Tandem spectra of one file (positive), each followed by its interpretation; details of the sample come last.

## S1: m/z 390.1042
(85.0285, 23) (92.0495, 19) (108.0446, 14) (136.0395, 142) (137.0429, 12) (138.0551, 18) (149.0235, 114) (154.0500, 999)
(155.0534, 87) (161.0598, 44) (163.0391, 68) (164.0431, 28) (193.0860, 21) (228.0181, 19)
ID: Best ion formula, uncertain: C15H20NO11+. Confidence 0.81. Elutes at 102 s.
Annotated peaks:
- 136.0395: C7H6NO2+
- 149.0235: C8H5O3+
- 154.0500: C7H8NO3+
- 161.0598: C10H9O2+
- 163.0391: C9H7O3+

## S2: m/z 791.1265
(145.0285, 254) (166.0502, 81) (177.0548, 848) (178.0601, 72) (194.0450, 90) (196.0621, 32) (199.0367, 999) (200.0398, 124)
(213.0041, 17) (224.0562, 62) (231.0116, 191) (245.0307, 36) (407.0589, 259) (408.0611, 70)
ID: Best ion formula, uncertain: C32H32NaO22+. Confidence 0.80. Elutes at 124 s.
Ranked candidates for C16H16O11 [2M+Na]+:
- 2-Feruloylhydroxycitric acid, COc1cc(C=CC(=O)OC(C(=O)O)C(O)(CC(=O)O)C(=O)O)ccc1O (30%)
- other (70%)
Annotated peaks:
- 145.0285: C9H5O2+
- 177.0548: C10H9O3+
- 199.0367: C10H8NaO3+
- 231.0116: C6H8NaO8+

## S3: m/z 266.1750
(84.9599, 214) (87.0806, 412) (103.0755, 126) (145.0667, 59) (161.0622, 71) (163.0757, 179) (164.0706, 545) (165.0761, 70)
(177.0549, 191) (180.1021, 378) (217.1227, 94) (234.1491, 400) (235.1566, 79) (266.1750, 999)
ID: Likely formula C15H23NO3 ([M+H]+, ion C15H24NO3+). Confidence 0.81. Elutes at 132 s.
Annotated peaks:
- 87.0806: C5H11O+
- 103.0755: C5H11O2+
- 163.0757: C10H11O2+
- 164.0706: C9H10NO2+
- 180.1021: C10H14NO2+
- 217.1227: C14H17O2+
- 234.1491: C14H20NO2+
- 235.1566: C14H21NO2+•
- 266.1750: precursor

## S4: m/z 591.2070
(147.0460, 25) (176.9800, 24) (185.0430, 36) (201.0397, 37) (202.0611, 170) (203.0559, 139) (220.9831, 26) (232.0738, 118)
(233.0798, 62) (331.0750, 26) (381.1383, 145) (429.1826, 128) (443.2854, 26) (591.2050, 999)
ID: Likely formula C27H36O13 ([M+Na]+, ion C27H36NaO13+). Confidence 0.81. Elutes at 133 s.
Ranked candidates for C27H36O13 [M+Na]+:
- COc1cc(C=CCO)ccc1OC(CO)C(OC1OC(CO)C(O)C(O)C1O)c1cc(OC)c(O)c(OC)c1 (45%)
- Guaiacylglycerol beta-sinapyl ether 7-O-glucoside, COc1cc(C(OC2OC(CO)C(O)C(O)C2O)C(CO)Oc2c(OC)cc(C=CCO)cc2OC)ccc1O (22%)
- other (33%)
Annotated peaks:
- 185.0430: C6H10NaO5+
- 201.0397: C8H9O6+
- 203.0559: C8H11O6+
- 232.0738: C13H12O4+•
- 591.2050: precursor

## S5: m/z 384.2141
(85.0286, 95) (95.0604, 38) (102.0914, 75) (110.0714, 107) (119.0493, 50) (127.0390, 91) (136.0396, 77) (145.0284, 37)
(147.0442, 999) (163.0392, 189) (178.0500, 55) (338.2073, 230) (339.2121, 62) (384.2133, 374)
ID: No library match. Ranked ion formulas (unconfirmed): C18H30N3O6+ (93% of fragment height). Top candidate: [M+H]+ of C18H29N3O6. Assuming C18H30N3O6+: main product ions: 338.2073 C17H28N3O4+, 178.0500 C9H8NO3+, 163.0392 C9H7O3+, 147.0442 C9H7O2+, 136.0396 C7H6NO2+, 127.0390 C6H7O3+, 119.0493 C8H7O+, 110.0714 C5H8N3+, 102.0914 C5H12NO+, 85.0286 C4H5O2+. Neutral losses: CH2O2 to 338.2073. Elutes at 138 s.

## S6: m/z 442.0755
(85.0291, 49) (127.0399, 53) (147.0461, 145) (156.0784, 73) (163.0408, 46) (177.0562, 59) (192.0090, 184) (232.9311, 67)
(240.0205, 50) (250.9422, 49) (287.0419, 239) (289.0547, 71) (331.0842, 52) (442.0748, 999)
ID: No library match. Formula: undetermined. Fragments with one fitting formula: 85.0291 C4H5O2+. Elutes at 153 s.

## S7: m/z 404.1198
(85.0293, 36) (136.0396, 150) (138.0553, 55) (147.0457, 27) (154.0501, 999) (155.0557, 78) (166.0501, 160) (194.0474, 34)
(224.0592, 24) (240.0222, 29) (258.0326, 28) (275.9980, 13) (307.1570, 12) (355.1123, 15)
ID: Likely formula C16H21NO11 ([M+H]+, ion C16H22NO11+). Another ion of the same compound would help confirm this. Confidence 0.77. Elutes at 153 s.
Annotated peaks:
- 136.0396: C7H6NO2+
- 138.0553: C7H8NO2+
- 154.0501: C7H8NO3+
- 166.0501: C8H8NO3+

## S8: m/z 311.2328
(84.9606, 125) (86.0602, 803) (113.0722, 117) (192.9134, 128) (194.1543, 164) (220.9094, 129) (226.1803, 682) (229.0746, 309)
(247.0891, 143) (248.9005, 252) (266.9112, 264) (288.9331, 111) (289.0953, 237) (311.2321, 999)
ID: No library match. Formula: undetermined. Fragments with one fitting formula: 113.0722 C5H9N2O+, 86.0602 C4H8NO+. Elutes at 162 s.

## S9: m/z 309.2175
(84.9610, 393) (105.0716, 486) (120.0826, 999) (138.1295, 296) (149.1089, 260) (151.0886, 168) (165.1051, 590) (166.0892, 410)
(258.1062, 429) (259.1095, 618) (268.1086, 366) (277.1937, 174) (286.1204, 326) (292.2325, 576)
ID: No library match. Formula: undetermined. Elutes at 172 s.

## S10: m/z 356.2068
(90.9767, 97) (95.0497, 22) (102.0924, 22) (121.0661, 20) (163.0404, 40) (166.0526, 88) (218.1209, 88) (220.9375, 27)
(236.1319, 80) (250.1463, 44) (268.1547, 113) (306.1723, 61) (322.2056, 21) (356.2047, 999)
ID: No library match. Formula: undetermined. Fragments with one fitting formula: 102.0924 C5H12NO+. Elutes at 181 s.

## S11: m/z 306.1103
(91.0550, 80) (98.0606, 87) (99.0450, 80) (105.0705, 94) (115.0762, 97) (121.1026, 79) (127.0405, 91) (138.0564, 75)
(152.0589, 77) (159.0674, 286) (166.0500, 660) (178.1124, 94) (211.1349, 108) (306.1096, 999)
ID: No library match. Ranked ion formulas (unconfirmed): C12H21NO6P+ (78% of fragment height). Fragments with one fitting formula: 115.0762 C6H11O2+, 105.0705 C8H9+, 99.0450 C5H7O2+, 91.0550 C7H7+. Elutes at 184 s.

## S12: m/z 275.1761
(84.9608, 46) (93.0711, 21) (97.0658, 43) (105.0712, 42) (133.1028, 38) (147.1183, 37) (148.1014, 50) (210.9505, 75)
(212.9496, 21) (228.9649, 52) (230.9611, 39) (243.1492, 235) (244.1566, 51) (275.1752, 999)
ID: Best ion formula, uncertain: C16H23N2O2+. Confidence 0.65. Elutes at 185 s.
Annotated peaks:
- 93.0711: C7H9+
- 97.0658: C6H9O+
- 105.0712: C8H9+
- 243.1492: C15H19N2O+
- 244.1566: C15H20N2O+•
- 275.1752: precursor

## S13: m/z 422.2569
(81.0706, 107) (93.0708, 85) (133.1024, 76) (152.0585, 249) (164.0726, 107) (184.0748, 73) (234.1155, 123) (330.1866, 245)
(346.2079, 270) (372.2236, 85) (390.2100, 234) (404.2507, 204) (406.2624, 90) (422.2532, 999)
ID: Best ion formula, uncertain: C23H36NO6+. This scan alone may not settle the call. Elutes at 197 s.

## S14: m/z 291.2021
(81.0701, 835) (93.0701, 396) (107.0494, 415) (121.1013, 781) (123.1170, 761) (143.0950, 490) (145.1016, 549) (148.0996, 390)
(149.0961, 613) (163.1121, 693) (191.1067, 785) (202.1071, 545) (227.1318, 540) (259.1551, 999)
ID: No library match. Formula: undetermined. Fragments with one fitting formula: 81.0701 C6H9+. Elutes at 207 s.

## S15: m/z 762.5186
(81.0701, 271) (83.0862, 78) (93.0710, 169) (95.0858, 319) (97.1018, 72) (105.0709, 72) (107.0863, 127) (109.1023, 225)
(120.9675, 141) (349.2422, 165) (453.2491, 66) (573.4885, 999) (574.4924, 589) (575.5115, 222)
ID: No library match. Formula: undetermined. Fragments with one fitting formula: 109.1023 C8H13+, 107.0863 C8H11+, 105.0709 C8H9+, 97.1018 C7H13+, 95.0858 C7H11+, 93.0710 C7H9+, 83.0862 C6H11+, 81.0701 C6H9+. Elutes at 210 s.

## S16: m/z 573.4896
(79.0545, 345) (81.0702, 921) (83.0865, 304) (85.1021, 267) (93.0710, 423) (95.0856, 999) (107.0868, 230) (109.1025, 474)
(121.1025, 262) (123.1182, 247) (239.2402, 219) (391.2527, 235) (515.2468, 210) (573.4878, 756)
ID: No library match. Ranked ion formulas (unconfirmed): C37H65O4+ (80% of fragment height). Top candidate: [M+H]+ of C37H64O4. Assuming C37H65O4+: assigned ions: 123.1182 C9H15+, 121.1025 C9H13+, 109.1025 C8H13+, 107.0868 C8H11+, 95.0856 C7H11+, 93.0710 C7H9+, 85.1021 C6H13+, 83.0865 C6H11+, 81.0702 C6H9+, 79.0545 C6H7+. Elutes at 219 s.

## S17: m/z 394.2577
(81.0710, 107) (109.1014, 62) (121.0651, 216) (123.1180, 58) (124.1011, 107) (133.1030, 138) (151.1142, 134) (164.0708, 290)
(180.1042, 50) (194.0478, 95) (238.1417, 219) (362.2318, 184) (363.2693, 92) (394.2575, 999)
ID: Best ion formula, uncertain: C22H36NO5+. Confidence 0.83. Elutes at 224 s.
Annotated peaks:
- 81.0710: C6H9+
- 109.1014: C8H13+
- 121.0651: C8H9O+
- 123.1180: C9H15+
- 164.0708: C9H10NO2+
- 362.2318: C21H32NO4+
- 394.2575: precursor

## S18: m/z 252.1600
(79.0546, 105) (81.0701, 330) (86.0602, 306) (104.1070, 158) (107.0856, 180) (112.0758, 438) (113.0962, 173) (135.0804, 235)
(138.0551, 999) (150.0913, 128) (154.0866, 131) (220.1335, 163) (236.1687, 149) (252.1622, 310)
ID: Likely formula C14H21NO3 ([M+H]+, ion C14H22NO3+). Confidence 0.82. Elutes at 232 s.
Annotated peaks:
- 79.0546: C6H7+
- 81.0701: C6H9+
- 86.0602: C4H8NO+
- 104.1070: C5H14NO+
- 107.0856: C8H11+
- 112.0758: C6H10NO+
- 113.0962: C7H13O+
- 135.0804: C9H11O+
- 138.0551: C7H8NO2+
- 150.0913: C9H12NO+
- 154.0866: C8H12NO2+
- 220.1335: C13H18NO2+
- 252.1622: precursor

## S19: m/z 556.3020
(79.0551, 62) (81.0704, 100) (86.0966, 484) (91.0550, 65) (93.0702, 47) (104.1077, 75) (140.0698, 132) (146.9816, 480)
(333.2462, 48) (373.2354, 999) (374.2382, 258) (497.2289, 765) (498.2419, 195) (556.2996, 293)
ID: Probably PC 18:2, C26H48NO8P, as [M+Na]+. Confidence 0.77. Elutes at 243 s.
Annotated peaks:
- 79.0551: C6H7+
- 81.0704: C6H9+
- 86.0966: C5H12N+
- 91.0550: C7H7+
- 93.0702: C7H9+
- 104.1077: C5H14NO+
- 140.0698: C7H10NO2+
- 146.9816: C2H5NaO4P+
- 497.2289: C23H39NaO8P+
- 556.2996: precursor

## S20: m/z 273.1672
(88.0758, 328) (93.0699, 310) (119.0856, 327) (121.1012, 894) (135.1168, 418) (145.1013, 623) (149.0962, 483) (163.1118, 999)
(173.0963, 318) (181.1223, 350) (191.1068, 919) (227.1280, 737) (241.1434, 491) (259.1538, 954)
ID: Likely formula C14H24O5 ([M+H]+, ion C14H25O5+). Confidence 0.80. Elutes at 265 s.
Annotated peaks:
- 93.0699: C7H9+
- 119.0856: C9H11+
- 121.1012: C9H13+
- 135.1168: C10H15+
- 145.1013: C11H13+
- 149.0962: C10H13O+
- 163.1118: C11H15O+
- 173.0963: C12H13O+
- 181.1223: C11H17O2+
- 191.1068: C12H15O2+
- 227.1280: C12H19O4+
- 241.1434: C13H21O4+
- 259.1538: C13H23O5+

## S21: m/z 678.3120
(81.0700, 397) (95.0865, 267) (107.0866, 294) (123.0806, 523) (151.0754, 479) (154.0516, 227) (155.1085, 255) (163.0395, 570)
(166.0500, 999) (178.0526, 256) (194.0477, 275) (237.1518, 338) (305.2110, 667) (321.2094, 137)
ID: Best ion formula, uncertain: C34H48NO13+. Confidence 0.63. Elutes at 271 s.
Annotated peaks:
- 81.0700: C6H9+
- 95.0865: C7H11+
- 107.0866: C8H11+
- 123.0806: C8H11O+
- 151.0754: C9H11O2+
- 163.0395: C9H7O3+
- 166.0500: C8H8NO3+
- 237.1518: C17H19N+•
- 305.2110: C19H29O3+
- 321.2094: C22H27NO+•

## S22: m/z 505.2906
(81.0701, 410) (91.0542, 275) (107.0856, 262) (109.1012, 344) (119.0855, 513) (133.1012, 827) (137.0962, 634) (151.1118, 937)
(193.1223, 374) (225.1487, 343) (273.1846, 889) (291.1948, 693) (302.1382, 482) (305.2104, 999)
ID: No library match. Ranked ion formulas (unconfirmed): C27H41N2O7+ (100% of fragment height). Fragments with one fitting formula: 133.1012 C10H13+, 119.0855 C9H11+, 109.1012 C8H13+, 107.0856 C8H11+, 91.0542 C7H7+, 81.0701 C6H9+. Commonly read as 91.0542 (benzyl or tropylium), though other structures fit. Elutes at 323 s.

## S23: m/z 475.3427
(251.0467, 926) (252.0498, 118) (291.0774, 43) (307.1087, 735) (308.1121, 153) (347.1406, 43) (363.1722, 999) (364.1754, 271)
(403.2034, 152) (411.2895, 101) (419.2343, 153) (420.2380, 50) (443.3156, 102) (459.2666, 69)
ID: Best ion formula, uncertain: C29H47O5+. The call may need more than this one scan. Much of the strong signal is not assigned to this ion. Elutes at 347 s.

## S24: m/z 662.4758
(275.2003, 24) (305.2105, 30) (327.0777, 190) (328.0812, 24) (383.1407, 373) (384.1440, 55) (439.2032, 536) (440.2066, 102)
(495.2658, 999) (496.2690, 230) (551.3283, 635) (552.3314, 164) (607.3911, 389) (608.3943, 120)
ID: Best ion formula, uncertain: C42H65NO3P+. Another ion of the same compound would help confirm this. Much of the strong signal is not assigned to this ion. Elutes at 347 s.

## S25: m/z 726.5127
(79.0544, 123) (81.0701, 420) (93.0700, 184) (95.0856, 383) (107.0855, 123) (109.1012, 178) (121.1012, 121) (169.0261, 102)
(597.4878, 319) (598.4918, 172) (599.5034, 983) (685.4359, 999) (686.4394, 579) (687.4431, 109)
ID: Best ion formula, uncertain: C40H73NO8P+. This scan alone may not settle the call. Confidence 0.82. Elutes at 359 s.
Ranked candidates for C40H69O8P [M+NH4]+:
- CCC=CCC=CCC=CCCCCCCCC(=O)OC(COC(=O)CCCCCCCC=CCC=CCCCCC)COP(=O)(O)OC (30%)
- other (70%)
Annotated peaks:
- 79.0544: C6H7+
- 81.0701: C6H9+
- 93.0700: C7H9+
- 95.0856: C7H11+
- 107.0855: C8H11+
- 109.1012: C8H13+
- 121.1012: C9H13+
- 169.0261: C4H10O5P+
- 598.4918: C35H69NO4P+
- 599.5034: C39H67O4+

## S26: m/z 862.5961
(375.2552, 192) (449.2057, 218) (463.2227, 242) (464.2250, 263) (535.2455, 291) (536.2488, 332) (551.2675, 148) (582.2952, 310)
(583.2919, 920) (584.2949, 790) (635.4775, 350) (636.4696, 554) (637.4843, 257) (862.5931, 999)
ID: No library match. Formula: undetermined. Elutes at 399 s.

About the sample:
Organism or sample type: Zea mays
MS platform: Q-Exactive
Preparation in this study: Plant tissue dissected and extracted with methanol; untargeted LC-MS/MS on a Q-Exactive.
Extract: methanol
Treatment: untreated control
Material: corn plant tissue
Data set: Corn-Bacillus Interaction V
Repository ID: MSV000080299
